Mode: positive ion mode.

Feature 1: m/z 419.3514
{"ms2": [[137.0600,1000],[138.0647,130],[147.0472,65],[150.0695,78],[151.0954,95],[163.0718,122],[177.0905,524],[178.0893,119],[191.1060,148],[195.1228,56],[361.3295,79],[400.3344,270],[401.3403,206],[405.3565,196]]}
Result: C27H47O3+; most likely C27H46O3 as [M+H]+. No structure assigned. This scan alone may not settle the call. Observed at 460 s.
Chance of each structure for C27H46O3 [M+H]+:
- Cc1cc(O)cc2c1OC(C)(CCCC(C)CCCC(C)CCCC(C)CO)CC2, p=0.16
- not listed, p=0.84
Peaks:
- 401.3403 = C27H45O2+ loss of H2O
- 400.3344 = C27H44O2+•
- 191.1060 = C12H15O2+
- 177.0905 = C11H13O2+
- 137.0600 = C8H9O2+

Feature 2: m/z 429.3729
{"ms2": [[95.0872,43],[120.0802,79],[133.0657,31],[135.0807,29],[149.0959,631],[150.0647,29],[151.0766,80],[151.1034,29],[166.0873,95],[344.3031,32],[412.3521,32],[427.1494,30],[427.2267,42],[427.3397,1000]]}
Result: Ion formula probably C29H49O2+. Observed at 461 s.

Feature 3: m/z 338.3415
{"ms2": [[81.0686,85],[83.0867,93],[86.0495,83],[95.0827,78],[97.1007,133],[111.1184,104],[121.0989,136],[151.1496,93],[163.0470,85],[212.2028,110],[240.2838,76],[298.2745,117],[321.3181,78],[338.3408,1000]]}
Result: Ion formula probably C22H44NO+. Observed at 462 s.

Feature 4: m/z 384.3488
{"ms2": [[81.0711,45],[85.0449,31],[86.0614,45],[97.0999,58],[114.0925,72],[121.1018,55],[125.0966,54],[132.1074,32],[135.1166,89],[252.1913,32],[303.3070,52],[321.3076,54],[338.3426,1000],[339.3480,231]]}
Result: C23H46NO3+; most likely C23H45NO3 as [M+H]+. No structure assigned. This scan alone may not settle the call. Observed at 462 s.
Chance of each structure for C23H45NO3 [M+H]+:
- 2-amino-8-oxotricosanoic acid, CCCCCCCCCCCCCCCC(=O)CCCCCC(N)C(=O)O, p=0.12
- not listed, p=0.88
Peaks:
- 338.3426 = C22H44NO+ loss of CH2O2
- 135.1166 = C10H15+
- 125.0966 = C8H13O+
- 121.1018 = C9H13+

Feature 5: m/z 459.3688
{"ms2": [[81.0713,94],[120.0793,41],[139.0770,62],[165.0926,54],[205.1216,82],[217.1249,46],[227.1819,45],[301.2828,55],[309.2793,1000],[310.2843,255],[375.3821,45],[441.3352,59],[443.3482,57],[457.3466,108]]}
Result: C26H51O6+; most likely C26H50O6 as [M+H]+. No structure assigned. Likely class: Fatty Acyls. Observed at 463 s.
Peaks:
- 309.2793 = C20H37O2+
- 205.1216 = C13H17O2+

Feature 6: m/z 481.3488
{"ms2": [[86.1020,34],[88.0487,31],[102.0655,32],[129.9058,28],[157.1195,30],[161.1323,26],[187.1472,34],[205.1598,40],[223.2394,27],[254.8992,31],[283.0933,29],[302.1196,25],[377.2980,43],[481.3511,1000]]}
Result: Ion formula probably C26H50NaO6+. Another ion of the same compound would help confirm this. Observed at 463 s.

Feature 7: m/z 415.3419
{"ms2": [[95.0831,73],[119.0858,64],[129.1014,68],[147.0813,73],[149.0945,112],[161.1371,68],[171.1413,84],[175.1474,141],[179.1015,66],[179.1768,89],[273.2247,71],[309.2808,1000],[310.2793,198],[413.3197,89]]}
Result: Ion formula probably C24H47O5+. Observed at 464 s.

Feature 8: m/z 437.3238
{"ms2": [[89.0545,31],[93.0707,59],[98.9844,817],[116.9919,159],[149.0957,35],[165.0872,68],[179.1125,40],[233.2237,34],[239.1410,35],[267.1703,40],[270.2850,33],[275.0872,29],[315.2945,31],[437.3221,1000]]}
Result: Ion formula probably C24H46NaO5+. Another ion of the same compound would help confirm this. Observed at 464 s.
Peaks:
- 437.3221 = C24H46NaO5+ precursor
- 149.0957 = C10H13O+
- 93.0707 = C7H9+

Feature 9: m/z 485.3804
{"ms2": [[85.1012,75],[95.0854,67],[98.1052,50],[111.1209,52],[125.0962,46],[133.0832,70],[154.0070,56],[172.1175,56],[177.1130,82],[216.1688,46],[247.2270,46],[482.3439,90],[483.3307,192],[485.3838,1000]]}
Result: By mass alone: 125.0962 C8H13O+, 95.0854 C7H11+, 85.1012 C6H13+. Observed at 466 s.

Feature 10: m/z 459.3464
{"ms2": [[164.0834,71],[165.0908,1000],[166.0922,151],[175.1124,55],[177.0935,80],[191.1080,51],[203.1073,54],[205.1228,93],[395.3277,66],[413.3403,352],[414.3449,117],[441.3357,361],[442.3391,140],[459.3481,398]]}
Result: Composition C29H47O4+; not identified further. This scan alone may not settle the call. Observed at 467 s.
Peaks:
- 441.3357 = C29H45O3+ loss of H2O
- 413.3403 = C28H45O2+ loss of CH2O2
- 205.1228 = C13H17O2+
- 203.1073 = C13H15O2+
- 175.1124 = C12H15O+
- 165.0908 = C10H13O2+

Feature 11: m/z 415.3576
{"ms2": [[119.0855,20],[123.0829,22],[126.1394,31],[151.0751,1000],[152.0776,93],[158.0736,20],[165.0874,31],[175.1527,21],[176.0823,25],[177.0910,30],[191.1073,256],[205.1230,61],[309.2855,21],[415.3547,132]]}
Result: Ion formula probably C28H47O2+. Likely class: Prenol lipids. Observed at 468 s.
Chance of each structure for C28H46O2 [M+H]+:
- CC(C)=CCCC(C)CCCC(C)CCCC1(C)CCc2cc(O)c(C)c(C)c2O1, p=0.28
- CC(C)=CCCC(C)CCCC(C)CCCC1(C)CCc2c(C)c(O)cc(C)c2O1, p=0.13
- not listed, p=0.59
Peaks:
- 415.3547 = C28H47O2+ precursor
- 205.1230 = C13H17O2+
- 191.1073 = C12H15O2+
- 151.0751 = C9H11O2+

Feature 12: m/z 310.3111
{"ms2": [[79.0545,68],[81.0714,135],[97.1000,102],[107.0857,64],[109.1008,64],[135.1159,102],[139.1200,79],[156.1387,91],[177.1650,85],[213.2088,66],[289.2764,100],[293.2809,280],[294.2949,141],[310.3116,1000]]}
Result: Ion formula probably C20H40NO+. Observed at 468 s.

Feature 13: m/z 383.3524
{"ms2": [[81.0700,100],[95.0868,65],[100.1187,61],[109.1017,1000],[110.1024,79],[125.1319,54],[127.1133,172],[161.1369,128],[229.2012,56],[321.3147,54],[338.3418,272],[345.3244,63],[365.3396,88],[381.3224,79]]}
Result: C24H47O3+; most likely C24H46O3 as [M+H]+. No structure assigned. Observed at 469 s.
Peaks:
- 321.3147 = C22H41O+ loss of C2H6O2
- 125.1319 = C9H17+
- 109.1017 = C8H13+
- 81.0700 = C6H9+

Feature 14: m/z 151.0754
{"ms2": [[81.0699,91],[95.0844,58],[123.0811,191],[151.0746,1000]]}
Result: C9H11O2+; most likely C9H10O2 as [M+H]+. No structure assigned. Observed at 469 s.
Chance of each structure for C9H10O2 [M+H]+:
- 8-oxonona-2,4,6-trienal, CC(=O)C=CC=CC=CC=O, p=0.28
- 3-methyl-5,6-dihydro-4H-1-benzofuran-2-one, CC1=C2CCCC=C2OC1=O, p=0.14
- 6a-methyl-3,6-dihydro-2H-pentalene-1,5-dione, CC12CC(=O)C=C1CCC2=O, p=0.11
- not listed, p=0.47
Peaks:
- 151.0746 = C9H11O2+ precursor
- 123.0811 = C8H11O+ loss of CO
- 81.0699 = C6H9+ loss of C3H2O2

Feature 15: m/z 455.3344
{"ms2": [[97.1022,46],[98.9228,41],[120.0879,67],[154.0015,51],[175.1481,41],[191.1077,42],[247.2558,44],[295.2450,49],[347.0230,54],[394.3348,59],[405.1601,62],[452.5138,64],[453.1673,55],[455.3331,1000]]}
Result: Ion formula probably C24H48NaO6+. Another ion of the same compound would help confirm this. Observed at 471 s.

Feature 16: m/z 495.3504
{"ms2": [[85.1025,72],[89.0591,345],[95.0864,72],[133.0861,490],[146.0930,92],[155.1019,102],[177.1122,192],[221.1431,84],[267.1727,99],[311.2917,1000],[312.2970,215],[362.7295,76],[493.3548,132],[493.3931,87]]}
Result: By mass alone: 133.0861 C6H13O3+, 89.0591 C4H9O2+. Possible markers: 133.0861 (polyethylene glycol unit), 89.0591 (polyethylene glycol unit). Observed at 473 s.

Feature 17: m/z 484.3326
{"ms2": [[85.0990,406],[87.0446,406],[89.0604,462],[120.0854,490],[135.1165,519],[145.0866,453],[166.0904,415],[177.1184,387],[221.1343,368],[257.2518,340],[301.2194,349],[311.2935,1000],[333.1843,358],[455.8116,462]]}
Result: By mass alone: 135.1165 C10H15+, 89.0604 C4H9O2+, 87.0446 C4H7O2+. Possible markers: 89.0604 (polyethylene glycol unit). Observed at 473 s.

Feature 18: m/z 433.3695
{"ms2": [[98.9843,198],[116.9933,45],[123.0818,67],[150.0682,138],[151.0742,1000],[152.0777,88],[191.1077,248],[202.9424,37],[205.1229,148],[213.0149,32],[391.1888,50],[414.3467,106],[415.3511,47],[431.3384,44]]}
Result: Ion formula probably C28H49O3+. This scan alone may not settle the call. Observed at 474 s.

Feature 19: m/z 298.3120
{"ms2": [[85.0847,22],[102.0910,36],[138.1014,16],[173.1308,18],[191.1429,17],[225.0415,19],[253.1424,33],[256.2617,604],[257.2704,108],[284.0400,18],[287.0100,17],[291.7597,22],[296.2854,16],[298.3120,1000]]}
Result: Composition C19H40NO+; not identified further. This scan alone may not settle the call. Observed at 474 s.

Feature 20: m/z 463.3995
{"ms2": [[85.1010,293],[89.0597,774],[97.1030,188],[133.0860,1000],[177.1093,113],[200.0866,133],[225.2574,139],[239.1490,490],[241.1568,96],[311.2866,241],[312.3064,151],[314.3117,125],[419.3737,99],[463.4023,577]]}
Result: By mass alone: 133.0860 C6H13O3+, 89.0597 C4H9O2+, 85.1010 C6H13+. Possible markers: 133.0860 (polyethylene glycol unit), 89.0597 (polyethylene glycol unit). Candidate ion formulas, none certain: C26H55O6+ (score 0.34, explains 44%). Observed at 475 s.

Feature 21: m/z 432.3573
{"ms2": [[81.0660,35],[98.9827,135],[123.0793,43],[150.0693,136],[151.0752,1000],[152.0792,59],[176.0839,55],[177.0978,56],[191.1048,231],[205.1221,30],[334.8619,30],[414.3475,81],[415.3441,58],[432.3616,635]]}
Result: Candidate ion formulas, none certain: C26H46N3O2+ (score 0.44, explains 44%). Observed at 475 s.

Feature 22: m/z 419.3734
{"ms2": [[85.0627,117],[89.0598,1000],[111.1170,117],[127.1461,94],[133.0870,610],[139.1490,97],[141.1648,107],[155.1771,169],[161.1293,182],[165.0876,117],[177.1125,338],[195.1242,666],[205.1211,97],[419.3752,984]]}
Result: Ion formula probably C24H51O5+. Observed at 478 s.

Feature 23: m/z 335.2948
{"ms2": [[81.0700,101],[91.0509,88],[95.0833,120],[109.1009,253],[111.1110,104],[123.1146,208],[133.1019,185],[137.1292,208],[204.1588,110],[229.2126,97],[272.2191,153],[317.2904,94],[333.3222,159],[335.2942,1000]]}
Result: Composition C22H39O2+; not identified further. Observed at 479 s.

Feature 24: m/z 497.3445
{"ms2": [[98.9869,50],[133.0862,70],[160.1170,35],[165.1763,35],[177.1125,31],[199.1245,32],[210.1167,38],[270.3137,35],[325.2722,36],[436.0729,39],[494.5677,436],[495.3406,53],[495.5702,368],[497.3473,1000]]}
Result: Ion formula probably C26H50NaO7+. Another ion of the same compound would help confirm this. Observed at 480 s.

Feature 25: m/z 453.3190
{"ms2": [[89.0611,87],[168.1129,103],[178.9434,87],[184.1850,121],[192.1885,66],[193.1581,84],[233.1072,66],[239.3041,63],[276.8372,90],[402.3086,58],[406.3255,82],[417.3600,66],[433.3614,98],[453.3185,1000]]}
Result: Ion formula probably C26H45O6+. This scan alone may not settle the call. Observed at 481 s.

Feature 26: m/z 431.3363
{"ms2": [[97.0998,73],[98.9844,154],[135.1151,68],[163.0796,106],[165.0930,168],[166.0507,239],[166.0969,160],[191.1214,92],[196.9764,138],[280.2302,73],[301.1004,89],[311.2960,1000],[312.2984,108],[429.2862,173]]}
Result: Ion formula probably C24H47O6+. Much of the strong signal is not assigned to this ion. Observed at 481 s.

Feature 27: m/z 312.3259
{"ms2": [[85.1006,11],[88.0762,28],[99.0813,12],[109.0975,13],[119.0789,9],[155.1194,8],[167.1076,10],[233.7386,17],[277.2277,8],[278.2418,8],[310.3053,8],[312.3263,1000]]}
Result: Ion formula probably C20H42NO+. Observed at 483 s.

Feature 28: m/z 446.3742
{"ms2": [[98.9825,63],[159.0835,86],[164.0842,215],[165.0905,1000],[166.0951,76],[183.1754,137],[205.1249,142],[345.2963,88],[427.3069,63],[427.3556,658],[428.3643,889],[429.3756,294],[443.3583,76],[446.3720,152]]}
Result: Ion formula probably C27H48N3O2+. Observed at 485 s.
Peaks:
- 446.3720 = C27H48N3O2+ precursor
- 428.3643 = C27H46N3O+ loss of H2O
- 427.3556 = C27H45N3O+•
- 165.0905 = C10H13O2+

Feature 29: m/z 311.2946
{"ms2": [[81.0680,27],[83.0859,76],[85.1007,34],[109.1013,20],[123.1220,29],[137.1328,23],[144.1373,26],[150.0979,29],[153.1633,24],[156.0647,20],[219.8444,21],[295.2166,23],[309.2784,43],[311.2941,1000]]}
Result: C20H39O2+; most likely C20H38O2 as [M+H]+. No structure assigned. Observed at 485 s.

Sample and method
Sample origin: Homo sapiens
Mass spectrometer: maXis
Preparation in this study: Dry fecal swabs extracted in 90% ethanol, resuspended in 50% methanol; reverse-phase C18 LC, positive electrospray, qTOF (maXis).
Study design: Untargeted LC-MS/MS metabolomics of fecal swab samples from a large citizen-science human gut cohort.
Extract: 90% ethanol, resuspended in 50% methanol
Material: feces
Clinical group: unhealthy (not otherwise specified)
Data set: AmericanGut3K dataset
Keywords: Fecal
